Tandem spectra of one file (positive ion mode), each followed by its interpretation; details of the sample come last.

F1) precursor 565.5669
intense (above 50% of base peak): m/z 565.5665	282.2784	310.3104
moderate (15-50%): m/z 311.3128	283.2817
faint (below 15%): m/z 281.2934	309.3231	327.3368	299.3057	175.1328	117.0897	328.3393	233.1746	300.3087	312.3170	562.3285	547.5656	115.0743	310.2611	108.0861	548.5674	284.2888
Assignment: [M+H]+ of C36H72N2O2; probably N-[2-(hexadecanoylamino)ethyl]octadecanamide, CCCCCCCCCCCCCCCCCC(=O)NCCNC(=O)CCCCCCCCCCCCCCC or a near isomer. Class: Fatty Acyls. Estimated probability 0.72. Elutes at 9.0 min.
Possible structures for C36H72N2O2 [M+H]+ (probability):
N-[2-(hexadecanoylamino)ethyl]octadecanamide, CCCCCCCCCCCCCCCCCC(=O)NCCNC(=O)CCCCCCCCCCCCCCC, p=0.72
not listed, p=0.28
Peaks:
565.5665 = C36H73N2O2+ precursor
327.3368 = C20H43N2O+
310.3104 = C20H40NO+
299.3057 = C18H39N2O+
282.2784 = C18H36NO+
281.2934 = C18H37N2+

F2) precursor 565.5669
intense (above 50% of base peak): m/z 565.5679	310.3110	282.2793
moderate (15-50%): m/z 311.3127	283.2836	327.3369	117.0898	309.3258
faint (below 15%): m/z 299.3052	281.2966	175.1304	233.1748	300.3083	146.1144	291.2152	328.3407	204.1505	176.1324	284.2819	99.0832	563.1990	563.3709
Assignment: [M+H]+ of C36H72N2O2; probably N-[2-(hexadecanoylamino)ethyl]octadecanamide, CCCCCCCCCCCCCCCCCC(=O)NCCNC(=O)CCCCCCCCCCCCCCC or a near isomer. Class: Fatty Acyls. This scan alone may not settle the call. Estimated probability 0.73. Elutes at 9.0 min.
Possible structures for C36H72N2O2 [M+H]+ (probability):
N-[2-(hexadecanoylamino)ethyl]octadecanamide, CCCCCCCCCCCCCCCCCC(=O)NCCNC(=O)CCCCCCCCCCCCCCC, p=0.73
not listed, p=0.27
Peaks:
565.5679 = C36H73N2O2+ precursor
327.3369 = C20H43N2O+
310.3110 = C20H40NO+
309.3258 = C20H41N2+
299.3052 = C18H39N2O+
282.2793 = C18H36NO+
117.0898 = C6H13O2+

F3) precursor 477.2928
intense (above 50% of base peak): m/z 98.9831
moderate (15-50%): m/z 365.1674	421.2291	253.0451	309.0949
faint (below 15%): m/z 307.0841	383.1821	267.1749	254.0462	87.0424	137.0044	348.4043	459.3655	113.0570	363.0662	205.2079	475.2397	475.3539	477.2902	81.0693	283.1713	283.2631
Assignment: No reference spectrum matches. No formula scored well. Precursor loses C4H8 to 421.2291. Small ions: 81.0693 C6H9+. Elutes at 8.8 min.

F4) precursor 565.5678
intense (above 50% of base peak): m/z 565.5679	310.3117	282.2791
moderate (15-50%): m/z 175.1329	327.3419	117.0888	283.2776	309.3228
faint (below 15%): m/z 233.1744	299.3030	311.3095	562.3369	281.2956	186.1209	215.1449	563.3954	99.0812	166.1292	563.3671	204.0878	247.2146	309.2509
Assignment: Ion formula probably C36H73N2O2+. Elutes at 8.9 min.

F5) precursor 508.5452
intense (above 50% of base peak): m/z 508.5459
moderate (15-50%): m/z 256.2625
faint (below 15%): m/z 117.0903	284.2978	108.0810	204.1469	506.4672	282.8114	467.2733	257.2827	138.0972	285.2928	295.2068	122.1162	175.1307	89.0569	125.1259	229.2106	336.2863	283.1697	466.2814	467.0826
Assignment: Ion formula probably C34H70NO+. Elutes at 8.5 min.

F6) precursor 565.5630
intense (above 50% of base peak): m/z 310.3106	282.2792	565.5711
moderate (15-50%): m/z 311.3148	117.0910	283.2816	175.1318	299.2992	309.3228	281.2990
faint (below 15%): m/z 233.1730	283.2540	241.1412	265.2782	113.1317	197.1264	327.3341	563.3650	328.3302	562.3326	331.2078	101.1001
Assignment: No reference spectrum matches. No formula scored well. Small ions: 117.0910 C6H13O2+, 113.1317 C8H17+. Elutes at 8.9 min.

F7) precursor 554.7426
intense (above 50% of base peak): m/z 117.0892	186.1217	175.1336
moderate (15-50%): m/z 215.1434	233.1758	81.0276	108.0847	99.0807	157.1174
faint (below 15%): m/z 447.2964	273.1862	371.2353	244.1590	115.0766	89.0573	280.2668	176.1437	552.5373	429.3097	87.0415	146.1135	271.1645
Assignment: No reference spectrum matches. No formula scored well. Small ions: 99.0807 C6H11O+. Elutes at 8.8 min.

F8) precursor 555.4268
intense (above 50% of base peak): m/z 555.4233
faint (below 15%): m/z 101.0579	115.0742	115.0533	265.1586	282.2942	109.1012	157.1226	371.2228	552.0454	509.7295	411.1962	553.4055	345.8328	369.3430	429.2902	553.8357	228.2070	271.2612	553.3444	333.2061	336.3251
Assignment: Ion formula probably C30H60NaO7+. This scan alone may not settle the call. Elutes at 8.6 min.

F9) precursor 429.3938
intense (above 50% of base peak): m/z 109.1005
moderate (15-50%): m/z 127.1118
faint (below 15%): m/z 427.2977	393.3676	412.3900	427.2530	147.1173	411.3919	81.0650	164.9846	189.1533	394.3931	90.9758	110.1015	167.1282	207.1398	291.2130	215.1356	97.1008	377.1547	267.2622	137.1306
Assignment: The ion is C26H53O4+. This scan alone may not settle the call. Estimated probability 0.91. Elutes at 8.4 min.
Peaks:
147.1173 = C11H15+
127.1118 = C8H15O+
109.1005 = C8H13+

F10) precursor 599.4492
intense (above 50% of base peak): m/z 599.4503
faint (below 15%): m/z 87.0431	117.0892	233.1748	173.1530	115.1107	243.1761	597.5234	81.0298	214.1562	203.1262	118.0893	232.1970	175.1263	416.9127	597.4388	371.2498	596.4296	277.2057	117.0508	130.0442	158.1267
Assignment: Ion formula probably C32H64NaO8+. Another ion of the same compound would help confirm this. Elutes at 8.6 min.

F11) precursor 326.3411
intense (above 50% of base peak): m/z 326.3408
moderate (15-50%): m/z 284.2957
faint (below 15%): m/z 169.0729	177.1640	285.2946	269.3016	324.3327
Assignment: Ion formula probably C21H44NO+. Estimated probability 0.85. Elutes at 8.4 min.
Possible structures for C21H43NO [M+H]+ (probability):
N-propan-2-yloctadecanamide, CCCCCCCCCCCCCCCCCC(=O)NC(C)C, p=0.14
16-methyl-N-propan-2-ylheptadecanamide, CC(C)CCCCCCCCCCCCCCC(=O)NC(C)C, p=0.03
not listed, p=0.83
Peaks:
326.3408 = C21H44NO+ precursor
284.2957 = C18H38NO+ loss of C3H6
177.1640 = C13H21+ loss of C8H23NO

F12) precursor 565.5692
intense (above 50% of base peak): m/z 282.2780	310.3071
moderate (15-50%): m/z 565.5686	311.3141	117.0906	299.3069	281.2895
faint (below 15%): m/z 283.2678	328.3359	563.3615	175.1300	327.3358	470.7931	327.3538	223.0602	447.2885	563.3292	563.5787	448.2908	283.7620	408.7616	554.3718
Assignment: Ion formula probably C36H73N2O2+. This scan alone may not settle the call. Elutes at 8.8 min.

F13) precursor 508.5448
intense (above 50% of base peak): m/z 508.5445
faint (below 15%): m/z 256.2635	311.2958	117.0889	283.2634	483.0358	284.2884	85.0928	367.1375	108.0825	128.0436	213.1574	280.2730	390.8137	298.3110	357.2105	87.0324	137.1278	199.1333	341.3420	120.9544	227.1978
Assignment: Ion formula probably C34H70NO+. Elutes at 8.6 min.

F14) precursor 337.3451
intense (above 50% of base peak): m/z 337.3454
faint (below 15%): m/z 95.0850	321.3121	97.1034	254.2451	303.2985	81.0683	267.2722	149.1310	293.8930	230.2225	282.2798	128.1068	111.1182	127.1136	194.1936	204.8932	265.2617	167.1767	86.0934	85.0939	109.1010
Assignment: Ion formula probably C23H45O+. This scan alone may not settle the call. Elutes at 8.6 min.

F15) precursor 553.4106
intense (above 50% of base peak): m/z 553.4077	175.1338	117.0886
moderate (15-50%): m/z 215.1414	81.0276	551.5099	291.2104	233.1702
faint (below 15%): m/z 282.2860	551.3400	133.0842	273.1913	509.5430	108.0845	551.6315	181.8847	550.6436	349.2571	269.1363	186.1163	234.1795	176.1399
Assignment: Ion formula probably C30H58NaO7+. This scan alone may not settle the call. Elutes at 8.8 min.

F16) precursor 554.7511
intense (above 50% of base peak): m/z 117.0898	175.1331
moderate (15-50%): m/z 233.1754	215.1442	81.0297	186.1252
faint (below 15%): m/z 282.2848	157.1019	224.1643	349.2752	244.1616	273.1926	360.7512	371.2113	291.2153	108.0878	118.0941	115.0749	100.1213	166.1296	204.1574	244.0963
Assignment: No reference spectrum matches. No formula scored well. Elutes at 8.8 min.

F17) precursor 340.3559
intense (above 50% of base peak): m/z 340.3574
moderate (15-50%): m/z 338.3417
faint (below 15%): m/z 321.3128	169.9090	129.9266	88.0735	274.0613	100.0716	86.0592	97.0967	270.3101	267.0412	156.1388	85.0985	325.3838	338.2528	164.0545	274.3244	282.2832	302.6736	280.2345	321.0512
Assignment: The ion is C22H46NO+. This scan alone may not settle the call. Elutes at 8.6 min.

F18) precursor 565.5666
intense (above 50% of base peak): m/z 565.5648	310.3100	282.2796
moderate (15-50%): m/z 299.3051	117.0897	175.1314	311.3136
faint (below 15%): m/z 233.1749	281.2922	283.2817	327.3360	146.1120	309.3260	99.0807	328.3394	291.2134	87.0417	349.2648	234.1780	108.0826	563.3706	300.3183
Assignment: [M+H]+ of C36H72N2O2; probably N-[2-(hexadecanoylamino)ethyl]octadecanamide, CCCCCCCCCCCCCCCCCC(=O)NCCNC(=O)CCCCCCCCCCCCCCC or a near isomer. Class: Fatty Acyls. Estimated probability 0.77. Elutes at 8.9 min.
Possible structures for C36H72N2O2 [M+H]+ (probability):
N-[2-(hexadecanoylamino)ethyl]octadecanamide, CCCCCCCCCCCCCCCCCC(=O)NCCNC(=O)CCCCCCCCCCCCCCC, p=0.77
not listed, p=0.23
Peaks:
565.5648 = C36H73N2O2+ precursor
327.3360 = C20H43N2O+
310.3100 = C20H40NO+
309.3260 = C20H41N2+
299.3051 = C18H39N2O+
282.2796 = C18H36NO+
99.0807 = C6H11O+

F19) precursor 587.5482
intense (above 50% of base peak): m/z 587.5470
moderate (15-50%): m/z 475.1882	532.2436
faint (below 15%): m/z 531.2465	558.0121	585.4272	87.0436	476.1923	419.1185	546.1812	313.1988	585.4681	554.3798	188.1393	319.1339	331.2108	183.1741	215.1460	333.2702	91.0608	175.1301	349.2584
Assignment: Ion formula probably C36H72N2NaO2+. Another ion of the same compound would help confirm this. Elutes at 9.0 min.

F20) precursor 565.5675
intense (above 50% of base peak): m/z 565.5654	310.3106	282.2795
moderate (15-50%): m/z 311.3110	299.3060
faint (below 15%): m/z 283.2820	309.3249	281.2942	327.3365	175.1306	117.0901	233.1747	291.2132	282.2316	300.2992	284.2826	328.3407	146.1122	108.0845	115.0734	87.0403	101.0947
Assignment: [M+H]+ of C36H72N2O2; probably N-[2-(hexadecanoylamino)ethyl]octadecanamide, CCCCCCCCCCCCCCCCCC(=O)NCCNC(=O)CCCCCCCCCCCCCCC or a near isomer. Estimated probability 0.72. Elutes at 9.0 min.
Possible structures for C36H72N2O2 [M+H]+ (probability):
N-[2-(hexadecanoylamino)ethyl]octadecanamide, CCCCCCCCCCCCCCCCCC(=O)NCCNC(=O)CCCCCCCCCCCCCCC, p=0.72
not listed, p=0.28
Peaks:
565.5654 = C36H73N2O2+ precursor
327.3365 = C20H43N2O+
310.3106 = C20H40NO+
309.3249 = C20H41N2+
299.3060 = C18H39N2O+
282.2795 = C18H36NO+
281.2942 = C18H37N2+
117.0901 = C6H13O2+

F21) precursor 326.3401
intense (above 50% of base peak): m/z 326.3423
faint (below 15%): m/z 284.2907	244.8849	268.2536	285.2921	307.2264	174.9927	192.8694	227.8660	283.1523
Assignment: The ion is C21H44NO+. This scan alone may not settle the call. Elutes at 8.4 min.

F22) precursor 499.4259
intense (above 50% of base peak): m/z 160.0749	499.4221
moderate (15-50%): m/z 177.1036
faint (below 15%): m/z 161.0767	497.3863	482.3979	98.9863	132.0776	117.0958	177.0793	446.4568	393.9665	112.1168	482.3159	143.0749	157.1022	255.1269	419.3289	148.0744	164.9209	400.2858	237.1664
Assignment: [M+H]+ of C32H54N2O2; probably N-behenoyl-5-hydroxytryptamide, CCCCCCCCCCCCCCCCCCCCCC(=O)NCCc1c[nH]c2ccc(O)cc12 or a near isomer. Class: Indoles and derivatives. Estimated probability 0.75. Elutes at 8.6 min.
Possible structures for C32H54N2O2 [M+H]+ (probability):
N-behenoyl-5-hydroxytryptamide, CCCCCCCCCCCCCCCCCCCCCC(=O)NCCc1c[nH]c2ccc(O)cc12, p=0.43
N-[2-(1-hydroxyindol-3-yl)ethyl]docosanamide, CCCCCCCCCCCCCCCCCCCCCC(=O)NCCc1cn(O)c2ccccc12, p=0.03
not listed, p=0.54
Peaks:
499.4221 = C32H55N2O2+ precursor
482.3979 = C32H52NO2+ loss of NH3
160.0749 = C10H10NO+

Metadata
Species: Homo sapiens
MS platform: maXis impact HD
Preparation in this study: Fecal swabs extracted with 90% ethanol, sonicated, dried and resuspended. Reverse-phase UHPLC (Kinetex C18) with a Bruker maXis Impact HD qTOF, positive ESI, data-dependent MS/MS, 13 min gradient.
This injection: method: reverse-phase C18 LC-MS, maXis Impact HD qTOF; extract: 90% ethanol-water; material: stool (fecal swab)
Project: American Gut Phase 1 - Metabolomics
Repository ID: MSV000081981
